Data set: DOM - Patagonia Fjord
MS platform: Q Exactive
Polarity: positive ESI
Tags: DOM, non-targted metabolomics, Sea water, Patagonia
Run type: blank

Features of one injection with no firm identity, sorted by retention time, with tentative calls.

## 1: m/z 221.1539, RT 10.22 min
90.9767 34
95.0494 3
95.0861 4 C7H11+ (loss of C7H10O2)
105.0697 4
119.0856 17 C9H11+ (loss of C5H10O2)
121.1009 4 C9H13+ (loss of C5H8O2)
123.0803 8 C8H11O+ (loss of C6H10O)
124.0977 3
125.0597 7 C7H9O2+ (loss of C7H12)
133.1012 5 C10H13+ (loss of C4H8O2)
135.0805 4
137.0598 58 C8H9O2+ (loss of C6H12)
137.0962 26 C9H13O+ (loss of C5H8O)
147.0804 20 C10H11O+ (loss of C4H10O)
151.0752 21 C9H11O2+ (loss of C5H10)
151.1120 7 C10H15O+ (loss of C4H6O)
161.0965 7 C11H13O+ (loss of C3H8O)
163.0760 3
163.1118 6 C11H15O+ (loss of C3H6O)
165.0547 24
165.0912 100 C10H13O2+ (loss of C4H8)
175.1479 6 C13H19+ (loss of CH2O2)
193.1219 18 C12H17O2+ (loss of C2H4)
203.1427 9 C14H19O+ (loss of H2O)
221.1526 33 C14H21O2+ precursor
Interpretation: Tentatively 2,6-Di-tert-butyl-1,4-benzoquinone, CC(C)(C)C1=CC(=O)C=C(C(C)(C)C)C1=O (C14H20O2, [M+H]+).
Possible structures for C14H20O2 [M+H]+ (probability): 2,6-Di-tert-butyl-1,4-benzoquinone, CC(C)(C)C1=CC(=O)C=C(C(C)(C)C)C1=O 0.62; CC(C)(C)C1=CC(=O)C(C(C)(C)C)=CC1=O 0.07; 2,2,5,7,8-Pentamethyl-6-chromanol, Cc1c(C)c2c(c(C)c1O)CCC(C)(C)O2 0.06; 2,6-di(butan-2-yl)cyclohexa-2,5-diene-1,4-dione, CCC(C)C1=CC(=O)C=C(C(C)CC)C1=O 0.04; not listed 0.21

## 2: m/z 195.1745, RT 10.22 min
89.0599 5
136.0474 7
139.1118 100 C9H15O+ (loss of C4H8)
167.0709 4
195.1744 63 C13H23O+ precursor
Interpretation: Likely formula C13H22O ([M+H]+, ion C13H23O+).

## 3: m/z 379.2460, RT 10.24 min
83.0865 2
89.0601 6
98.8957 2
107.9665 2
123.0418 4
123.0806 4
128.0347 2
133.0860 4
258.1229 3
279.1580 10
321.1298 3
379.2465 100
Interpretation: Best ion formula, uncertain: C20H36NaO5+.

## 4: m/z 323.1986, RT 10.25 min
91.0447 5
109.1012 6 C8H13+
123.0421 14
123.0804 9 C8H11O+
125.9435 4
137.0000 100 C5H6KO2+ (loss of C12H26O)
137.0571 7
155.0103 15 C5H8KO3+ (loss of C12H24)
165.0550 4
177.0884 9
193.0835 9
209.0794 11
211.0727 31 C9H16KO3+ (loss of C8H16)
223.0958 6
235.1308 26
237.1100 5
265.1046 39
267.1344 7
277.1410 7
311.7639 5
Interpretation: Best ion formula, uncertain: C17H32KO3+. This ion alone may not settle the call.

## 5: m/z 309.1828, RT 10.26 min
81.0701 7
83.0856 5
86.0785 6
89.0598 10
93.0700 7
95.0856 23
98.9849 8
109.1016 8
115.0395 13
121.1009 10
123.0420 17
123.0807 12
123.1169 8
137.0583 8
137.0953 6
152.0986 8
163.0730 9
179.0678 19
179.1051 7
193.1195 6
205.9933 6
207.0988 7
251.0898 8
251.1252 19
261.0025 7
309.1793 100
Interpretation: Formula: undetermined. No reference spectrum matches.

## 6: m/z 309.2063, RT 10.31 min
83.0859 8 C6H11+
85.0285 64 C4H5O2+
87.0443 10 C4H7O2+
95.0855 11 C7H11+
109.1012 16 C8H13+
115.0390 82 C5H7O3+ (loss of C13H22O)
119.0854 8 C9H11+ (loss of C9H18O4)
121.1013 9 C9H13+ (loss of C9H16O4)
123.0419 15
123.0805 12 C8H11O+ (loss of C10H18O3)
123.1169 6 C9H15+ (loss of C9H14O4)
133.1014 12 C10H13+ (loss of C8H16O4)
137.0592 11 C8H9O2+ (loss of C10H20O2)
147.1173 9 C11H15+ (loss of C7H14O4)
161.0964 9 C11H13O+ (loss of C7H16O3)
165.0545 15 C9H9O3+ (loss of C9H20O)
169.0464 7
175.1119 33 C12H15O+ (loss of C6H14O3)
179.0677 10
179.1068 13 C11H15O2+ (loss of C7H14O2)
193.1225 29 C12H17O2+ (loss of C6H12O2)
203.1063 11
221.1173 100 C13H17O3+ (loss of C5H12O)
249.1865 11
251.1257 21
253.1436 20 C14H21O4+ (loss of C4H8)
281.2118 15 C17H29O3+ (loss of CO)
309.2050 35 C18H29O4+ precursor
Interpretation: Likely formula C18H28O4 ([M+H]+, ion C18H29O4+).

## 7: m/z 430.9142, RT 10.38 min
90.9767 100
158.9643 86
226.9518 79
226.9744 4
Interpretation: Likely salt cluster ion: C6H6O12Na7+.

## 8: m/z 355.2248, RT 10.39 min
81.0701 14 C6H9+
82.9451 55
83.0857 36 C6H11+
90.9766 65
95.0856 29 C7H11+
97.1012 17 C7H13+
98.9840 21 H4O4P+
101.0962 29 C6H13O+
107.0857 14 C8H11+
109.1013 66 C8H13+
116.9666 9
123.0416 21
123.0803 11 C8H11O+
123.1168 20 C9H15+
125.0963 10 C8H13O+
127.1114 12 C8H15O+
143.0106 10 C2H8O5P+
143.1063 12 C8H15O2+
143.1203 10
149.1327 12 C11H17+
151.1481 22 C11H19+
152.0110 10
158.9643 26
199.0726 100 C6H16O5P+ (loss of C10H20O)
241.2797 10
255.1360 31 C10H24O5P+ (loss of C6H12O)
282.8601 12
308.9007 34
Interpretation: Best ion formula, uncertain: C16H36O6P+. The call may need more than this one scan.
Possible structures for C16H35O6P [M+H]+ (probability): CCCCOCCOP(=O)(OCCCC)OCCOCCCC (in silico) 0.10; not listed 0.90

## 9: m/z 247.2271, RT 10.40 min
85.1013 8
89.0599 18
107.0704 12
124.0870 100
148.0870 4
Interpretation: Formula: undetermined. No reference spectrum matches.

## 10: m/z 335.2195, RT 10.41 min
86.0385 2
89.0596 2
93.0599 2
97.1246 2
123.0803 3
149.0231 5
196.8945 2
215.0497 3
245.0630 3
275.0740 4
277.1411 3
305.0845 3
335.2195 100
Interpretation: Best ion formula, uncertain: C18H32NaO4+.

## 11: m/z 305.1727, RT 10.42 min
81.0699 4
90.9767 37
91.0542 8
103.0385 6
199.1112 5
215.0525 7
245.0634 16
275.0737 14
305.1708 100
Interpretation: Formula: undetermined. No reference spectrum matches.

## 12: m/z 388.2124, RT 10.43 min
81.0701 5 C6H9+
83.0858 6 C6H11+
89.0599 26
95.0856 10 C7H11+
99.0444 6 C5H7O2+
105.0336 34 C7H5O+
107.0857 7 C8H11+
109.1015 11 C8H13+
111.0442 5 C6H7O2+
119.0853 5 C9H11+
121.1011 4 C9H13+
123.0800 6 C8H11O+
132.9368 4
133.0862 17
135.1173 7 C10H15+
136.9382 4
163.0756 100 C10H11O2+
211.0721 5
301.8106 5
371.2263 5
Interpretation: Best ion formula, uncertain: C22H30NO5+.

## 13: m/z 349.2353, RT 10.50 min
85.0650 3 C5H9O+
97.0653 2 C6H9O+
209.1158 2 C10H18NaO3+ (loss of C9H16O)
243.8998 2
279.2318 2 C18H31O2+ (loss of CH3NaO2)
291.2294 17 C17H32NaO2+ (loss of C2H2O2)
292.9159 2
296.2578 2
349.2352 100 C19H34NaO4+ precursor
Interpretation: Best ion formula, uncertain: C19H34NaO4+.
Possible structures for C19H34O4 [M+Na]+ (probability): CCCCCC1OC1CC1OC1CCCCCCCC(=O)OC 0.20; Nephromopsic acid, CCCCCCCCCCCCCC1OC(=O)C(C)C1C(=O)O 0.04; not listed 0.76

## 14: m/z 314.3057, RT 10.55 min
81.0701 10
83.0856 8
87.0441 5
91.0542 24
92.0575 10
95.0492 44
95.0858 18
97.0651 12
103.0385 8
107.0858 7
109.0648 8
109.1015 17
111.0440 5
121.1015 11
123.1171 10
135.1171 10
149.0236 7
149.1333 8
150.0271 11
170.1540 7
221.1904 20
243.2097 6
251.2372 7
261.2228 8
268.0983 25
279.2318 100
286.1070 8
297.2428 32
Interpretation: Best ion formula, uncertain: C19H40NO2+.

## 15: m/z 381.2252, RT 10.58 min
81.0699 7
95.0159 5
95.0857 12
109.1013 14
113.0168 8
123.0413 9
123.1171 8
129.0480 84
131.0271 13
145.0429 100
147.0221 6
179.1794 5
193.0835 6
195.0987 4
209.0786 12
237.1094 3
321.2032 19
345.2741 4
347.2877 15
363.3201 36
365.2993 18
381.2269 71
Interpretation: The ion is C19H34NaO6+. This ion alone may not settle the call.
